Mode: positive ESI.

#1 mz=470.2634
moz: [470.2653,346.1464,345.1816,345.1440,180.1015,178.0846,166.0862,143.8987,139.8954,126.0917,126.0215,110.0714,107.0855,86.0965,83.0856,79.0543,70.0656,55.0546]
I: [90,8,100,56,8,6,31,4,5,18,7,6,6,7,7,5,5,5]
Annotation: Best ion formula, uncertain: C26H36N3O5+. May be an in-source fragment. Retention 3.7 min.
Fragment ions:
- m/z 55.0546 C4H7+
- m/z 70.0656 C4H8N+
- m/z 79.0543 C6H7+
- m/z 83.0856 C6H11+
- m/z 86.0965 C5H12N+
- m/z 107.0855 C8H11+
- m/z 110.0714 C5H8N3+
- m/z 126.0917 C7H12NO+
- m/z 166.0862 C9H12NO2+
- m/z 180.1015 C10H14NO2+
- m/z 345.1440 C18H21N2O5+ (C8H15N lost)
- m/z 345.1816 C19H25N2O4+ (C7H11NO lost)
- m/z 470.2653 C26H36N3O5+ (precursor)

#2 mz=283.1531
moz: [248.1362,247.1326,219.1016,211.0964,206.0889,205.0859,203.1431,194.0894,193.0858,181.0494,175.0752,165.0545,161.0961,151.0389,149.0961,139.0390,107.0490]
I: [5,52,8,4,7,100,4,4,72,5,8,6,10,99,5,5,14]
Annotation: C15H23O5+; most likely C15H22O5 as [M+H]+. No structure assigned. Retention 3.9 min.
Fragment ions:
- m/z 107.0490 C7H7O+ (C8H16O4 lost)
- m/z 139.0390 C7H7O3+ (C8H16O2 lost)
- m/z 149.0961 C10H13O+ (C5H10O4 lost)
- m/z 151.0389 C8H7O3+ (C7H16O2 lost)
- m/z 161.0961 C11H13O+ (C4H10O4 lost)
- m/z 165.0545 C9H9O3+ (C6H14O2 lost)
- m/z 181.0494 C9H9O4+ (C6H14O lost)
- m/z 193.0858 C11H13O3+ (C4H10O2 lost)
- m/z 203.1431 C14H19O+ (CH4O4 lost)
- m/z 205.0859 C12H13O3+ (C3H10O2 lost)
- m/z 211.0964 C11H15O4+ (C4H8O lost)
- m/z 219.1016 C13H15O3+ (C2H8O2 lost)
- m/z 247.1326 C15H19O3+ (2 H2O lost)

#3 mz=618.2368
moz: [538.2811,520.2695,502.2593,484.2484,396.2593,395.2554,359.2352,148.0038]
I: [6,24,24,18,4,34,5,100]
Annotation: [M+Na]+ of C26H45NO10S2; a weak lead is 3-Sulfocholyltaurine, CC(CCC(=O)NCCS(=O)(=O)O)C1CCC2C3C(O)CC4CC(OS(=O)(=O)O)CCC4(C)C3CC(O)C12C or something close to it. Likely class: Steroids and steroid derivatives. Retention 3.9 min.
Fragment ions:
- m/z 502.2593 C25H42O8S+•
- m/z 520.2695 C26H43NNaO6S+ (H2O4S lost)
- m/z 538.2811 C26H45NNaO7S+ (SO3 lost)
Chance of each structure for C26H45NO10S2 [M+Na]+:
- 3-Sulfocholyltaurine, CC(CCC(=O)NCCS(=O)(=O)O)C1CCC2C3C(O)CC4CC(OS(=O)(=O)O)CCC4(C)C3CC(O)C12C 0.14
- CC(CCC(=O)NCCS(=O)(=O)O)C1CCC2C3C(OS(=O)(=O)O)CC4CC(O)CCC4(C)C3CC(O)C12C 0.09
- CC(CCC(=O)NCCS(=O)(=O)O)C1CCC2C3C(OS(=O)(=O)O)C(O)C4CC(O)CCC4(C)C3CCC12C 0.07
- other 0.70

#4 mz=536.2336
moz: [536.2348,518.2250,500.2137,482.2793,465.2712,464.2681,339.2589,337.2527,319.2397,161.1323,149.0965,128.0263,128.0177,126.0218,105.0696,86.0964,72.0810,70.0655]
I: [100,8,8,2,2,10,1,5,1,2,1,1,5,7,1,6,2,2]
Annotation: Precursor loses H2O to 518.2250, 2 H2O to 500.2137. Fragments with one fitting formula: 161.1323 C12H17+, 149.0965 C10H13O+, 105.0696 C8H9+, 86.0964 C5H12N+, 72.0810 C4H10N+, 70.0655 C4H8N+. Commonly read as 86.0964 (leucine or isoleucine immonium), 70.0655 (proline immonium), though other structures fit. Retention 3.7 min.

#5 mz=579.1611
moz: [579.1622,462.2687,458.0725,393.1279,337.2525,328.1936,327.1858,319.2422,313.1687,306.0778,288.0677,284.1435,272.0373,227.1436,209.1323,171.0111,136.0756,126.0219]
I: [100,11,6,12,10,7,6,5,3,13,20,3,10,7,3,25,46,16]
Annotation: Best ion formula, uncertain: C30H31N2O6S2+. Likely class: Benzene and substituted derivatives. Retention 3.9 min.
Fragment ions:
- m/z 126.0219 C2H8NO3S+
- m/z 136.0756 C8H10NO+
- m/z 171.0111 C7H7O3S+
- m/z 227.1436 C16H19O+
- m/z 272.0373 C14H10NO3S+
- m/z 284.1435 C21H18N+
- m/z 327.1858 C23H23N2+
- m/z 328.1936 C23H24N2+•
- m/z 393.1279 C22H21N2O3S+ (C8H10O3S lost)
- m/z 458.0725 C22H20NO6S2+ (C8H11N lost)
- m/z 579.1622 C30H31N2O6S2+ (precursor)
Chance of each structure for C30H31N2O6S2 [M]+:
- CCNc1ccc(C(=C2C=CC(=[N+](CC)Cc3cccc(S(=O)(=O)O)c3)C=C2)c2ccccc2S(=O)(=O)O)cc1 0.30
- other 0.70

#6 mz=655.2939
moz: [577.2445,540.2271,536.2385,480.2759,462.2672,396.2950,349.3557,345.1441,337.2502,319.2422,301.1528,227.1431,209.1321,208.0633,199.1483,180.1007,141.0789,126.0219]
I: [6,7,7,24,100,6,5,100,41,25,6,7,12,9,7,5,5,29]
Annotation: C28H51N2O11S2+; most likely C28H47NO11S2 as [M+NH4]+. No structure assigned. Likely class: Steroids and steroid derivatives. Retention 3.9 min.
Fragment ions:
- m/z 126.0219 C2H8NO3S+
- m/z 199.1483 C15H19+
- m/z 208.0633 C7H14NO4S+
- m/z 227.1431 C16H19O+
- m/z 396.2950 C19H42NO7+
- m/z 462.2672 C26H40NO4S+ (C2H11NO7S lost)
- m/z 480.2759 C26H42NO5S+ (C2H9NO6S lost)
- m/z 540.2271 C26H38NO9S+ (C2H13NO2S lost)
- m/z 577.2445 C22H45N2O11S2+ (C6H6 lost)
Chance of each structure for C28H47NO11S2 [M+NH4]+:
- CC(=O)OC1CC2CC(OS(=O)(=O)O)CCC2(C)C2CC(O)C3(C)C(C(C)CCC(=O)NCCS(=O)(=O)O)CCC3C12 (in silico) 0.14
- CC(=O)OC1CC2C(C(O)CC3CC(OS(=O)(=O)O)CCC32C)C2CCC(C(C)CCC(=O)NCCS(=O)(=O)O)C12C (in silico) 0.03
- other 0.83

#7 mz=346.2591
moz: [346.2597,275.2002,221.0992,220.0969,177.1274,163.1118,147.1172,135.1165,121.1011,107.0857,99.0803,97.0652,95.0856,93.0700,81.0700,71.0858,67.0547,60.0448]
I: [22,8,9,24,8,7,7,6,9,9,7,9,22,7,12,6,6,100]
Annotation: The ion is C18H36NO5+. This scan alone may not settle the call. Retention 3.8 min.
Fragment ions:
- m/z 67.0547 C5H7+
- m/z 71.0858 C5H11+
- m/z 81.0700 C6H9+
- m/z 93.0700 C7H9+
- m/z 95.0856 C7H11+
- m/z 97.0652 C6H9O+
- m/z 99.0803 C6H11O+
- m/z 107.0857 C8H11+
- m/z 121.1011 C9H13+
- m/z 135.1165 C10H15+
- m/z 147.1172 C11H15+ (C7H21NO5 lost)
- m/z 163.1118 C11H15O+ (C7H21NO4 lost)
- m/z 177.1274 C12H17O+ (C6H19NO4 lost)
- m/z 275.2002 C18H27O2+ (H9NO3 lost)
- m/z 346.2597 C18H36NO5+ (precursor)

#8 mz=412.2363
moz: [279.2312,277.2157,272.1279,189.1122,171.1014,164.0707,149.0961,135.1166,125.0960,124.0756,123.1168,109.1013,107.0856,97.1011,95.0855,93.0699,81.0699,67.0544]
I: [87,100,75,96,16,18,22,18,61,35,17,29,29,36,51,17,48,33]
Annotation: The ion is C18H38NO7S+. Retention 3.8 min.
Fragment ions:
- m/z 67.0544 C5H7+
- m/z 81.0699 C6H9+
- m/z 93.0699 C7H9+
- m/z 95.0855 C7H11+
- m/z 97.1011 C7H13+
- m/z 107.0856 C8H11+
- m/z 109.1013 C8H13+
- m/z 123.1168 C9H15+
- m/z 125.0960 C8H13O+
- m/z 135.1166 C10H15+
- m/z 149.0961 C10H13O+
- m/z 164.0707 C9H10NO2+
- m/z 171.1014 C9H15O3+
- m/z 189.1122 C9H17O4+

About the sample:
Species: Mus musculus
MS platform: Q Exactive
Preparation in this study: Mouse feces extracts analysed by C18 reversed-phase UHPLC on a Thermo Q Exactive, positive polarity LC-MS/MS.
Medium: high-fat diet
Material: feces
Dataset: SEED - Fpr1
